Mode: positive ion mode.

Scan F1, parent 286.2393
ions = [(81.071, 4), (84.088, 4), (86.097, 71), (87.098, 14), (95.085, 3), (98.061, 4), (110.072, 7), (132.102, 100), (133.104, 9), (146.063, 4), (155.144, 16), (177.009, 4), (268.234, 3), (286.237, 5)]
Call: [M+H]+ of C16H31NO3; a weak lead is 2-(decanoylamino)hexanoic acid, CCCCCCCCCC(=O)NC(CCCC)C(=O)O or something close to it. Likely class: Carboxylic acids and derivatives. tR 273 s.
Possible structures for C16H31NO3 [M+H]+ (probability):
- Leu-C10:0, CCCCCCCCCC(=O)NC(CC(C)C)C(=O)O, p=0.30
- 2-(decanoylamino)hexanoic acid, CCCCCCCCCC(=O)NC(CCCC)C(=O)O, p=0.04
- 2-(decanoylamino)-3-methylpentanoic acid, CCCCCCCCCC(=O)NC(C(=O)O)C(C)CC (in silico), p=0.03
- none of these, p=0.63

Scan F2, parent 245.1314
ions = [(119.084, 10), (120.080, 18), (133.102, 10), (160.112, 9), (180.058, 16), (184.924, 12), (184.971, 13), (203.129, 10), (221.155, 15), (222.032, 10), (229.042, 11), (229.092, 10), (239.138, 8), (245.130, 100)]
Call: Tentative composition C14H17N2O2+. This scan alone may not settle the call. tR 248 s.

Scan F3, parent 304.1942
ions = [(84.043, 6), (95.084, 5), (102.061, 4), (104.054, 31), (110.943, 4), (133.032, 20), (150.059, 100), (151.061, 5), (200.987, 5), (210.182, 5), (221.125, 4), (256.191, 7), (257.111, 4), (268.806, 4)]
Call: Likely 2-(decanoylamino)-4-methylsulfanylbutanoic acid, CCCCCCCCCC(=O)NC(CCSC)C(=O)O or a close isomer (C15H29NO3S, [M+H]+). Likely class: Carboxylic acids and derivatives. This scan alone may not settle the call. tR 252 s.
Possible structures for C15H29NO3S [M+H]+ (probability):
- 2-(decanoylamino)-4-methylsulfanylbutanoic acid, CCCCCCCCCC(=O)NC(CCSC)C(=O)O, p=0.38
- none of these, p=0.62

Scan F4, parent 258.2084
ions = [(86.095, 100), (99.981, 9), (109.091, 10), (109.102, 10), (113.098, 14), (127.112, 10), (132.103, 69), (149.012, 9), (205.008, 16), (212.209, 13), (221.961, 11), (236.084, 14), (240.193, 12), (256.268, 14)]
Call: Peaks explained: 132.103 C6H14NO2+, 127.112 C8H15O+, 109.102 C8H13+. Ion C14H28NO3+, likely [M+H]+ of C14H27NO3; structure open. Some main peaks are unassigned, so the spectrum may be mixed. tR 231 s.

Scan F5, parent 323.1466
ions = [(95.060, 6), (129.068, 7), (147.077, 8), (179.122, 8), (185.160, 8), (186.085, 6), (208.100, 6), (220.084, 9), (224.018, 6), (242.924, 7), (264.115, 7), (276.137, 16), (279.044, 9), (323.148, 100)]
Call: Tentative composition C15H24NaO6+. This ion alone may not settle the call. tR 225 s.

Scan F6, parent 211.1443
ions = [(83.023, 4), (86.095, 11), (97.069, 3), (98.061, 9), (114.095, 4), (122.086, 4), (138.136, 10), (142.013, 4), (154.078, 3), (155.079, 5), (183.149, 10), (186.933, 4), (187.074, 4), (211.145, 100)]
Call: [M+H]+ of C11H18N2O2; a weak lead is Cyclo(proline-leucine), CC(C)CC1NC(=O)C2CCCN2C1=O or something close to it. tR 225 s.

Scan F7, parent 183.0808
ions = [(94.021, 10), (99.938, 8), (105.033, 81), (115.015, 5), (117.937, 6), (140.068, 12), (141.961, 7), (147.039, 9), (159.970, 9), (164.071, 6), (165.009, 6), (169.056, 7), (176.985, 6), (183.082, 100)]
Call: [M+H]+ of C13H10O; best candidate, uncertain: Benzophenone, O=C(c1ccccc1)c1ccccc1. Likely class: Benzene and substituted derivatives. tR 235 s.
Possible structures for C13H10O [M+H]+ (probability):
- Benzophenone, O=C(c1ccccc1)c1ccccc1, p=0.58
- none of these, p=0.42

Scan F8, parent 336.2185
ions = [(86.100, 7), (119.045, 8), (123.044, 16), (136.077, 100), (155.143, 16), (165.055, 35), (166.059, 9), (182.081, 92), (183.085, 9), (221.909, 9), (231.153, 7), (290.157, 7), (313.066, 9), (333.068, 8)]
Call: Likely C10:0 N-Acyl Tyrosine, CCCCCCCCCC(=O)NC(Cc1ccc(O)cc1)C(=O)O or a close isomer (C19H29NO4, [M+H]+). This scan alone may not settle the call. tR 229 s.
Possible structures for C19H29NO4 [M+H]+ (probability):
- C10:0 N-Acyl Tyrosine, CCCCCCCCCC(=O)NC(Cc1ccc(O)cc1)C(=O)O, p=0.35
- none of these, p=0.65

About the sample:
Species: Escherichia coli
Acquired on: maXis 4G
This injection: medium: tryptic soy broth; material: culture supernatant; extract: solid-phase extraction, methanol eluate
Project: AMG Bloom Attack
Repository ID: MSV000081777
